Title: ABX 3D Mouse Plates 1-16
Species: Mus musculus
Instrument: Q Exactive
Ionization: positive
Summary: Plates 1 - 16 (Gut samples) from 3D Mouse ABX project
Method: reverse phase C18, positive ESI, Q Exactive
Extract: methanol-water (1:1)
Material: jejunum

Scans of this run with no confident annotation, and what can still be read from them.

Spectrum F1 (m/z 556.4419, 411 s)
strong (>30%): 89.0598 [C4H9O2+] 133.0861 [C6H13O3+]
medium (5-30%): 177.1125 [C8H17O4+] 371.2278 [C16H35O9+]
weak (<5%): 283.1760
Call: Likely Octaethylene glycol monododecyl ether, CCCCCCCCCCCCOCCOCCOCCOCCOCCOCCOCCOCCO or a close isomer (C28H58O9, [M+NH4]+). Likely class: Organooxygen compounds.
Ranked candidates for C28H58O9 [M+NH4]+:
- Octaethylene glycol monododecyl ether, CCCCCCCCCCCCOCCOCCOCCOCCOCCOCCOCCOCCO, p=75%
- not listed, p=25%

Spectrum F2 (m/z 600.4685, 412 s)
strong (>30%): 89.0598 [C4H9O2+] 133.0859 [C6H13O3+]
medium (5-30%): 87.0442 [C4H7O2+] 177.1122 [C8H17O4+] 415.2549 [C18H39O10+]
Call: Likely Polidocanol, CCCCCCCCCCCCOCCOCCOCCOCCOCCOCCOCCOCCOCCO or a close isomer (C30H62O10, [M+NH4]+). Likely class: Organooxygen compounds.
Ranked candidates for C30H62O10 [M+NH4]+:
- Polidocanol, CCCCCCCCCCCCOCCOCCOCCOCCOCCOCCOCCOCCOCCO, p=86%
- not listed, p=14%

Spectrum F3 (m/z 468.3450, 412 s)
strong (>30%): 62.0605 [C2H8NO+] 75.0444 [C3H7O2+] 89.0599 133.0861 283.1749
medium (5-30%): 57.0340 [C3H5O+] 57.0703 [C4H9+] 71.0859 [C5H11+] 85.1014 [C6H13+] 98.9844 [H4O4P+] 155.0107 [C3H8O5P+] 177.1121 425.3036 [C21H46O6P+]
weak (<5%): 173.0214 313.2730 327.3252
Call: A weak lead: LPE O-18:0, C23H50NO6P, [M+H]+.

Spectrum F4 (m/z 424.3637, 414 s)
strong (>30%): 89.0599 133.0860 239.1493 [C10H23O6+]
medium (5-30%): 85.0287 [C4H5O2+] 177.1125
weak (<5%): 179.1346 307.0992
Call: Likely Laureth-5, CCCCCCCCCCCCOCCOCCOCCOCCOCCO or a close isomer (C22H46O6, [M+NH4]+). Likely class: Organooxygen compounds.
Ranked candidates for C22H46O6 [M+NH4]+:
- Laureth-5, CCCCCCCCCCCCOCCOCCOCCOCCOCCO, p=48%
- CCCCCCCCCCC(C)OCCOCCOCCOCCOCCO, p=17%
- CCCCCCCCCC(CC)OCCOCCOCCOCCOCCO, p=9%
- CCCCCCCC(CCCC)OCCOCCOCCOCCOCCO, p=4%
- not listed, p=22%

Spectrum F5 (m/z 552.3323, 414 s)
strong (>30%): 104.1071 [C5H14NO+] 184.0736 [C5H15NO4P+]
medium (5-30%): 86.0964 [C5H12N+] 88.0395 [C3H6NO2+] 100.9904 105.1105 106.0503 [C3H8NO3+] 155.0107 [C3H8O5P+] 185.0768 367.3215 [C23H43O3+]
weak (<5%): 54.9364 60.0813 [C3H10N+] 535.9622
Call: A weak lead: LPS 20:1, C26H50NO9P, [M+H]+.

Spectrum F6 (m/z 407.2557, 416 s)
strong (>30%): 112.9999 [CH6O4P+] 169.0262 [C4H10O5P+]
medium (5-30%): 89.0599 [C4H9O2+] 133.0864 [C6H13O3+]
weak (<5%): 72.0918
Call: Ion C20H40O6P+, likely [M+H]+ of C20H39O6P; structure open. A better scan would help confirm this.
Ranked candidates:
- CCCCCCCCCCCCCCCC(=O)OCC1COP(=O)(OC)O1 as [M+H]+ (in silico), p=11%
- CCCCCCCCCCCCCCCC(=O)OCC(O)COP(=O)(O)OC as [M+H-H2O]+, p=6%
- not listed, p=83%

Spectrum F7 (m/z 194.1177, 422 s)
strong (>30%): 135.0442 [C8H7O2+] 194.1178 [C11H16NO2+ (precursor)]
medium (5-30%): 58.0657 [C3H8N+]
weak (<5%): 107.0492 [C7H7O+] 148.9769
Call: [M]+ of C11H16NO2; best candidate, uncertain: (4-carboxyphenyl)methyl-trimethylazanium, C[N+](C)(C)Cc1ccc(C(=O)O)cc1.
Ranked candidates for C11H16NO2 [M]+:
- (4-carboxyphenyl)methyl-trimethylazanium, C[N+](C)(C)Cc1ccc(C(=O)O)cc1, p=58%
- (3-carboxyphenyl)methyl-trimethylazanium, C[N+](C)(C)Cc1cccc(C(=O)O)c1, p=6%
- not listed, p=36%

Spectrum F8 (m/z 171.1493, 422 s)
strong (>30%): 72.0447 [C3H6NO+] 89.0711 [C3H9N2O+] 171.1495 [C9H19N2O+ (precursor)]
medium (5-30%): 55.0548 [C4H7+] 83.0859 [C6H11+] 92.0496 [C6H6N+] 116.9720 125.9614 130.9667 148.9775
Call: [M+H]+ of C9H18N2O; best candidate, uncertain: 3-Cyclohexyl-1,1-dimethylurea, CN(C)C(=O)NC1CCCCC1.
Ranked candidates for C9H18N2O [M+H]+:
- 3-Cyclohexyl-1,1-dimethylurea, CN(C)C(=O)NC1CCCCC1, p=58%
- not listed, p=42%

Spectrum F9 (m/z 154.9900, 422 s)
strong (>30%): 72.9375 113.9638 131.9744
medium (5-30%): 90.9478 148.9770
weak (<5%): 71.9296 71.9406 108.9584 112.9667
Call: Likely inorganic or metal-containing ion.

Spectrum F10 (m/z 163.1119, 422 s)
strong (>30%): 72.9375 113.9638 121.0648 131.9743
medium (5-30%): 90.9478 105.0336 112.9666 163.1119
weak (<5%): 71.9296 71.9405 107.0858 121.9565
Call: Ion formula probably C11H15O+. Much of the strong signal is not assigned to this ion.

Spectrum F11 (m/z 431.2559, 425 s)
strong (>30%): 112.9999 [CH6O4P+] 169.0262 [C4H10O5P+]
medium (5-30%): 241.8281 311.2944 [C20H39O2+] 395.2831 408.8984
weak (<5%): 57.0706 [C4H9+] 67.9212 74.8762
Call: Ion formula probably C22H40O6P+. Another ion of the same compound would help confirm this.

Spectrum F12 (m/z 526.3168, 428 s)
strong (>30%): 88.0395 [C3H6NO2+] 106.0500 [C3H8NO3+] 155.0106 [C3H8O5P+] 341.3057 [C21H41O3+]
medium (5-30%): 57.0704 [C4H9+] 60.0449 [C2H6NO+] 71.0860 [C5H11+] 81.0702 [C6H9+] 85.1012 [C6H13+] 86.0966 [C5H12N+] 95.0856 [C7H11+] 97.1014 [C7H13+] 98.9844 [H4O4P+] 104.1071 [C5H14NO+] 105.1105 109.1014 [C8H13+] 173.0215 [C3H10O6P+] 184.0737 [C5H15NO4P+] 185.0772 342.3091 354.3005 [C21H40NO3+] 421.2721 [C21H42O6P+]
Call: A weak lead: LPS 18:0, C24H48NO9P, [M+H]+.

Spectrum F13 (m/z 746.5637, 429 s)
strong (>30%): 89.0598 [C4H9O2+] 133.0862 [C6H13O3+]
medium (5-30%): 87.0442 [C4H7O2+] 150.1975 177.1126 [C8H17O4+] 228.1912 293.1234 [C12H21O8+] 305.2004 450.2090 480.1901
weak (<5%): 55.9172
Call: Ion C37H80NO13+, likely [M+NH4]+ of C37H76O13; structure open. Likely class: Organooxygen compounds.
Ranked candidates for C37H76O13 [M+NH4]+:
- CCCCCCCCCCCCCOCCOCCOCCOCCOCCOCCOCCOCCOCCOCCOCCOCCO, p=46%
- CC(C)CCCCCCCCCCOCCOCCOCCOCCOCCOCCOCCOCCOCCOCCOCCOCCO, p=4%
- not listed, p=50%

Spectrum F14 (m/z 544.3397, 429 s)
strong (>30%): 184.0735 [C5H15NO4P+]
medium (5-30%): 86.0964 [C5H12N+] 104.1072 [C5H14NO+]
weak (<5%): 124.9997 146.9816
Call: A weak lead: LPC 20:4, C28H50NO7P, [M+H]+.

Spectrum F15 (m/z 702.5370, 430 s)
strong (>30%): 89.0598 [C4H9O2+] 133.0859 [C6H13O3+]
medium (5-30%): 87.0443 [C4H7O2+] 177.1124 [C8H17O4+]
weak (<5%): 67.0688 154.0614 172.8020 337.3868 503.3090 [C22H47O12+] 681.9304
Call: Ion formula probably C35H76NO12+.
Ranked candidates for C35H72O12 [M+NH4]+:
- CCCCCCCCCCCCCOCCOCCOCCOCCOCCOCCOCCOCCOCCOCCOCCO, p=41%
- not listed, p=59%
